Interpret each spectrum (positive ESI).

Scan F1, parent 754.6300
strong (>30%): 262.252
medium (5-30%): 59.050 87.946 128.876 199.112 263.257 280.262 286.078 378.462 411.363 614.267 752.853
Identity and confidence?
By mass alone: 59.050 C3H7O+. Formula candidates: C43H84N3O7+ 0.09. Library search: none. tR 401 s.

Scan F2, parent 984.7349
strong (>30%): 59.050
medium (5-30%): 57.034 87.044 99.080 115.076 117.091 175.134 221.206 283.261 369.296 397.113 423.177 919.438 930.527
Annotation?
By mass alone: 87.044 C4H7O2+, 59.050 C3H7O+, 57.034 C3H5O+. Formula: undetermined. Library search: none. tR 422 s.

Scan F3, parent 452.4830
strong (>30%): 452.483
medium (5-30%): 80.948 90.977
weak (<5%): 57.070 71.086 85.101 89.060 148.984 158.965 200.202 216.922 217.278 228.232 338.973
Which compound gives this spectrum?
Ion formula probably C30H62NO+. tR 445 s.

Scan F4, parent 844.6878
strong (>30%): 60.045 [C2H6NO+] 262.253 [C18H32N+] 280.263 [C18H34NO+] 664.622 [C42H82NO4+]
medium (5-30%): 67.055 [C5H7+] 69.070 [C5H9+] 81.070 [C6H9+] 83.086 [C6H11+] 91.054 [C7H7+] 95.086 [C7H11+] 281.267 298.274 [C18H36NO2+] 384.387 665.626
What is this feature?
A weak lead: HexCer 42:1;O4, C48H93NO10, [M+H]+. Confidence 0.60. tR 447 s.

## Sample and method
Organism: Homo sapiens
MS platform: Q Exactive
Method: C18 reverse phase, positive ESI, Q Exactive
Time: day 3
Material: colostrum
Extract: ethanol-water (9:1)
Accession: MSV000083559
